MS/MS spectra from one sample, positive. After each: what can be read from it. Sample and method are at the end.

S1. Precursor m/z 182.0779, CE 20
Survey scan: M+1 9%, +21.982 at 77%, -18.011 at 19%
Mz=41.038 | y=0.377 | ion=C3H5+ / Mz=42.034 | y=0.092 | ion=C2H4N+ / Mz=42.038 | y=0.080 / Mz=50.012 | y=0.101 / Mz=51.022 | y=0.645 | ion=C4H3+ / Mz=53.001 | y=0.155 | ion=C3HO+ / Mz=53.038 | y=1.000 | ion=C4H5+ / Mz=54.042 | y=0.128 / Mz=55.053 | y=0.089 | ion=C4H7+ / Mz=77.039 | y=0.152 | ion=C6H5+ / Mz=78.041 | y=0.111 / Mz=79.053 | y=0.949 | ion=C6H7+ / Mz=91.053 | y=0.208 | ion=C7H7+ loss of C2H5NO3 / Mz=106.035 | y=0.133 / Mz=107.047 | y=0.486 | ion=C7H7O+ loss of C2H5NO2 / Mz=128.060 | y=0.070 / Mz=137.059 | y=0.089 | ion=C8H9O2+ loss of CH3NO / Mz=137.084 | y=0.092 / Mz=164.126 | y=0.135
-> Best ion formula, uncertain: C9H12NO3+. This spectrum alone may not be enough to confirm it. RT = 7.3 min

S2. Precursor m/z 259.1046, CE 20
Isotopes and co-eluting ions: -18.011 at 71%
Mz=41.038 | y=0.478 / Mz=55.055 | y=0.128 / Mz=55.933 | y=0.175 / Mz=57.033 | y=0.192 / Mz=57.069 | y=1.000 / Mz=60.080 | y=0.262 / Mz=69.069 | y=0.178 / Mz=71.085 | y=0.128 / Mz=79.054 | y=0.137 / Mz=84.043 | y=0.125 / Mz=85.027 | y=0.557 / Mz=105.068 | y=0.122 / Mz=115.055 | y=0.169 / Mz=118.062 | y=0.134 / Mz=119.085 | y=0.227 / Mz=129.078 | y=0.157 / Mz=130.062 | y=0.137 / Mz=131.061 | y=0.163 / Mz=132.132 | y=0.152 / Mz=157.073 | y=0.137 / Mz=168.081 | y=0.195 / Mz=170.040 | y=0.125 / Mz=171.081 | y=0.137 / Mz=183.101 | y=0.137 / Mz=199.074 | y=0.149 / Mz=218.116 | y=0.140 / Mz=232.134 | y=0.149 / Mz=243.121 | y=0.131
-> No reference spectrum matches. Formula candidates: C14H15N2O3+ (83% of fragment height). Losses from the precursor: C5H7NO3 to 130.062. Small ions: 71.085 C5H11+, 69.069 C5H9+, 60.080 C3H10N+, 57.069 C4H9+, 57.033 C3H5O+, 55.055 C4H7+, 41.038 C3H5+. RT = 7.3 min

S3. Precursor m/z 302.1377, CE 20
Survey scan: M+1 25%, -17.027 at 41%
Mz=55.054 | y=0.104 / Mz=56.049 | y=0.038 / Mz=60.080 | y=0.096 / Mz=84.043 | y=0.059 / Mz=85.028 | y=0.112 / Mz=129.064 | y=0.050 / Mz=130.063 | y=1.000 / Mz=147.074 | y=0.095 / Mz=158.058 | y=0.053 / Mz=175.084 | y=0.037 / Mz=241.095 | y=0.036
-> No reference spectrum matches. Formula: undetermined. Small ions: 60.080 C3H10N+, 55.054 C4H7+. RT = 7.3 min

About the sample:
Organism or sample type: Homo sapiens
MS platform: Bruker TIMS tof MS
Extract: untreated raw urine
Material: urine
Sample: chromatography: Reversed phase; Bruker Intensity Solo 1.8 C18-2 (2.1 × 100 mm 1.8 μm 90 Å); factor: Metabolite peak Area
Data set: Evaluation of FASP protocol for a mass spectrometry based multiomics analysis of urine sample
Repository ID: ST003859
